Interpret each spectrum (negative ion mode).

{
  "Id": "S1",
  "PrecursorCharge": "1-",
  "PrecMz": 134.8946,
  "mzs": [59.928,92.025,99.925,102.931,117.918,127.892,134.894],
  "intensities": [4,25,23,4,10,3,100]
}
Likely inorganic or metal-containing ion. Eluted at 8.3 min. CE 35.

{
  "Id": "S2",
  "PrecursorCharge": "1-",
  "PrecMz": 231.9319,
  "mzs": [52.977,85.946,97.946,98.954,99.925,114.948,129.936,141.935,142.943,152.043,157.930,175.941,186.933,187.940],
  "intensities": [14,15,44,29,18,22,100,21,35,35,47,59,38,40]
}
Likely inorganic or metal-containing ion. Eluted at 8.3 min. CE 35.

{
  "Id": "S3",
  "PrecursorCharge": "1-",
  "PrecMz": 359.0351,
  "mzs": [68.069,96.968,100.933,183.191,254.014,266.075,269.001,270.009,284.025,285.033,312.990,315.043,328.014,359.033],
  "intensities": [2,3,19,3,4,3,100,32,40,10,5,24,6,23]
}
Mass differences fit CO2 to 315.043, C2H2O3 to 285.033. Formula candidates: C16H11N2O6S- (74% of fragment height). Top candidate: [M-H]- of C16H12N2O6S. Assuming C16H11N2O6S-: assigned ions: 315.043 C15H11N2O4S-, 285.033 C14H9N2O3S-. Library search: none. Eluted at 8.3 min. CE 35.

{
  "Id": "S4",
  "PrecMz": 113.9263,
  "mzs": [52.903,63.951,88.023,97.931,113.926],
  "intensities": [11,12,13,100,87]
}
Likely inorganic or metal-containing ion. Eluted at 8.3 min. CE 35.

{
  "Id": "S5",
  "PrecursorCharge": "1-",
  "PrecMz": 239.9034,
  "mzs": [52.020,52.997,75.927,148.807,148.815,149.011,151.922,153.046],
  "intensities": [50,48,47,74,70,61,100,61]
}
Tentative composition C6HCl3NO3-. A better scan would help confirm this. Some main peaks are unassigned, so the spectrum may be mixed. Eluted at 8.3 min. CE 35.

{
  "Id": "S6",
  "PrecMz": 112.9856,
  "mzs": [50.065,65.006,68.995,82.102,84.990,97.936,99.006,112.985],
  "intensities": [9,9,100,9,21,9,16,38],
  "ion": ["","","CF3- loss of CO2","","CF3O- loss of CO","","","C2F3O2- (precursor)"]
}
C2F3O2-; most likely C2HF3O2 as [M-H]-. No structure assigned. A better scan would help confirm this. Eluted at 8.3 min. CE 35.
Possible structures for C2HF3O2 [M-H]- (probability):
  Trifluoroacetic acid, O=C(O)C(F)(F)F (0.45)
  2,2-difluoro-2-hydroxyacetyl fluoride, O=C(F)C(O)(F)F (0.14)
  difluoromethyl carbonofluoridate, O=C(F)OC(F)F (0.04)
  none of these (0.37)

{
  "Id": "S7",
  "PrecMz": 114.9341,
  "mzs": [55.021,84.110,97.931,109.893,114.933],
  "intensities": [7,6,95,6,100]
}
Likely inorganic or metal-containing ion. Eluted at 8.3 min. CE 35.

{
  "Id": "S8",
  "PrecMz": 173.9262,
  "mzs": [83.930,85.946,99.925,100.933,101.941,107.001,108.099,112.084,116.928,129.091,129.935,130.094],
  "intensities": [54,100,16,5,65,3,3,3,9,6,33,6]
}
Likely inorganic or metal-containing ion. Eluted at 8.3 min. CE 35.

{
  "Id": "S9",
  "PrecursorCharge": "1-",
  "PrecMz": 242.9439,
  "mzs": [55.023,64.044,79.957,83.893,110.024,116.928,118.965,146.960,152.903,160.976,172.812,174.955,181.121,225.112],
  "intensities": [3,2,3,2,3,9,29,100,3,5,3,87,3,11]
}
Likely inorganic or metal-containing ion. A better scan would help confirm this. Eluted at 8.3 min. CE 35.

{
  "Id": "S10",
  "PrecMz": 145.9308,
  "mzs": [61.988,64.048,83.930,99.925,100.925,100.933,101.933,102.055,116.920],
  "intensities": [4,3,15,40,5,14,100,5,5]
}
Likely inorganic or metal-containing ion. Eluted at 8.3 min. CE 35.

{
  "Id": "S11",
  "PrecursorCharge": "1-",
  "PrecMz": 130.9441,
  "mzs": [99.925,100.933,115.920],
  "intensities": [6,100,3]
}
Likely inorganic or metal-containing ion. Eluted at 8.3 min. CE 35.

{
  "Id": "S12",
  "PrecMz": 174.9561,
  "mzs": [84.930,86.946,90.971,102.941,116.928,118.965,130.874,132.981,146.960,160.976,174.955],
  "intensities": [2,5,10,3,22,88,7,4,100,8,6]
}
Probably not a sample metabolite as such: calcium adduct ion, CaC3H3O6-. Eluted at 8.3 min. CE 35.

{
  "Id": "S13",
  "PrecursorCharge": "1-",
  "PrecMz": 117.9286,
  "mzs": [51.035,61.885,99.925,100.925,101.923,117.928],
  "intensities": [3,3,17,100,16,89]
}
Likely inorganic or metal-containing ion. A better scan would help confirm this. Eluted at 8.3 min. CE 35.

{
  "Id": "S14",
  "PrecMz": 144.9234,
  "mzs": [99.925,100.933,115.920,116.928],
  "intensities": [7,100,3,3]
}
Likely inorganic or metal-containing ion. Eluted at 8.3 min. CE 35.

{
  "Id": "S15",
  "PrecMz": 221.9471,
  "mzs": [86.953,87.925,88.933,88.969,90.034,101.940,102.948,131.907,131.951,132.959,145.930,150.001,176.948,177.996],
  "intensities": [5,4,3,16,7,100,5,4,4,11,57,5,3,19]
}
Likely inorganic or metal-containing ion. Eluted at 8.3 min. CE 35.

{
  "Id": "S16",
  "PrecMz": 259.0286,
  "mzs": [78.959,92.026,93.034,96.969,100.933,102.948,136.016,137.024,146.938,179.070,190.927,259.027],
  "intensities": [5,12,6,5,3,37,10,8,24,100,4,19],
  "ion": ["","C6H4O-•","C6H5O- loss of C4H6O5S","","","","","C7H5O3- loss of C3H6O3S","","C10H11O3- (piece *Oc1ccc(C(=O)OCCC)cc1)","","C10H11O6S- (precursor)"]
}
Likely propyl 4-hydroxybenzoate sulfate, CCCOC(=O)c1ccc(OS(=O)(=O)O)cc1 (C10H12O6S, [M-H]-). Class: Benzene and substituted derivatives. Eluted at 8.3 min. CE 35.
Possible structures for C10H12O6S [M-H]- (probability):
  propyl 4-hydroxybenzoate sulfate, CCCOC(=O)c1ccc(OS(=O)(=O)O)cc1 (0.76)
  none of these (0.24)

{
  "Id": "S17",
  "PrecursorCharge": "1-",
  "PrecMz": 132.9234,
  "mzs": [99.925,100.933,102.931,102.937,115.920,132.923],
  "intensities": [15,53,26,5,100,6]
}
Likely inorganic or metal-containing ion. Eluted at 8.3 min. CE 35.

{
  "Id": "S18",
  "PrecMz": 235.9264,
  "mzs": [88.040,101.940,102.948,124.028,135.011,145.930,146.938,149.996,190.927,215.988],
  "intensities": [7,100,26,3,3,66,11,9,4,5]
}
Likely inorganic or metal-containing ion. Eluted at 8.3 min. CE 35.

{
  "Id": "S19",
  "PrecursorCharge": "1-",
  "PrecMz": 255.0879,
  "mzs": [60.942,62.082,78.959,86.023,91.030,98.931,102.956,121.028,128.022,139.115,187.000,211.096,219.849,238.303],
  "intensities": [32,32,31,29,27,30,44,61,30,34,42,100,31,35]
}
Tentative composition C12H15O6-. Some main peaks are unassigned, so the spectrum may be mixed. The spectrum may be mixed. Eluted at 8.3 min. CE 35.

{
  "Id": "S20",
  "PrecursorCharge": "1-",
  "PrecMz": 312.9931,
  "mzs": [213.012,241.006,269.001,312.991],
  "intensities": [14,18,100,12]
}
C14H5N2O5S-; most likely C14H6N2O5S as [M-H]-. No structure assigned. Eluted at 8.3 min. CE 35.

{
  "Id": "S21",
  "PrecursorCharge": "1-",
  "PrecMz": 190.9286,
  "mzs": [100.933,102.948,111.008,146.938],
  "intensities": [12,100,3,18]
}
Likely inorganic or metal-containing ion. Eluted at 8.3 min. CE 35.

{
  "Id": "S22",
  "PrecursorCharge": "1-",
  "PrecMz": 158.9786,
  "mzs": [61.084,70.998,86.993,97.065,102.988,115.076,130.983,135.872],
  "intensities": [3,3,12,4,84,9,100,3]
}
Probably not a sample metabolite as such: magnesium adduct ion, MgC3H3O6-. Eluted at 8.3 min. CE 35.

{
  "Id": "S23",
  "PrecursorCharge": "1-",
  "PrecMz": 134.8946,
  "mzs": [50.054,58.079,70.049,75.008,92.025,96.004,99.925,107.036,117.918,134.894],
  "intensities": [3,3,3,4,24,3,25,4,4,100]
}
Likely inorganic or metal-containing ion. The spectrum may be mixed. Eluted at 8.3 min. CE 35.

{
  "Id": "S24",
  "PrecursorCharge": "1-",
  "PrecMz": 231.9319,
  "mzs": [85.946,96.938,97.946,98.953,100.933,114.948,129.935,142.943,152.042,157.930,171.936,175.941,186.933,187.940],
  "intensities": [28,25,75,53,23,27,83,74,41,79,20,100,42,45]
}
Likely inorganic or metal-containing ion. Eluted at 8.4 min. CE 35.

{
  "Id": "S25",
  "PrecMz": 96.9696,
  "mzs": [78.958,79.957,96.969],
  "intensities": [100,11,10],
  "ion": ["CClO2- loss of H2O","","CH2ClO3- (precursor)"]
}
Tentative composition CH2ClO3-. A better scan would help confirm this. Eluted at 8.4 min. CE 35.
Possible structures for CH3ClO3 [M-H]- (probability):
  chloromethanetriol, OC(O)(O)Cl (0.27)
  none of these (0.73)

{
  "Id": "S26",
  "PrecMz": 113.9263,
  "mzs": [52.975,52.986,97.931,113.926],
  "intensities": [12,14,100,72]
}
Likely inorganic or metal-containing ion. A better scan would help confirm this. Eluted at 8.4 min. CE 35.

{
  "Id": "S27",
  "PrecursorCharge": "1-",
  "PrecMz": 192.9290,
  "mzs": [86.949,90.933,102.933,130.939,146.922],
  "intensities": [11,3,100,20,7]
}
Likely inorganic or metal-containing ion. Eluted at 8.4 min. CE 35.

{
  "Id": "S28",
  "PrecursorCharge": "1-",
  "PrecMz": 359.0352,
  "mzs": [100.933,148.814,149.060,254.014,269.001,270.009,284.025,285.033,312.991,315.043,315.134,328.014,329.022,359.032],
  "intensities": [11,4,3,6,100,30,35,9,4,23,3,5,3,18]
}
Mass differences fit CO2 to 315.043. Formula candidates: C16H11N2O6S- (73% of fragment height). Top candidate: [M-H]- of C16H12N2O6S. Assuming C16H11N2O6S-: fragment formulas: 315.043 C15H11N2O4S-, 285.033 C14H9N2O3S-. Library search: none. Eluted at 8.4 min. CE 35.

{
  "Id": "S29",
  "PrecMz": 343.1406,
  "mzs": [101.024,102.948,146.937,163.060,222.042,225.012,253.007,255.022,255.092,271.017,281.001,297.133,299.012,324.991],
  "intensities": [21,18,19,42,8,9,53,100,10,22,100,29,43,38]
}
Tentative composition C16H23O8-. Some main peaks are unassigned, so the spectrum may be mixed. The spectrum may be mixed. Eluted at 8.4 min. CE 35.

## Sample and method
Organism: Homo sapiens
Mass spectrometer: Thermo Fusion Tribrid Orbitrap
Sample metadata: treatment: none (non-IBD control); material: colon biopsy; clinical group: non-IBD control; chromatography: Reversed phase; ACQUITY UPLC CSH C18 (100 x 1 mm, 1.7 um); sample source: Biopsy
Title: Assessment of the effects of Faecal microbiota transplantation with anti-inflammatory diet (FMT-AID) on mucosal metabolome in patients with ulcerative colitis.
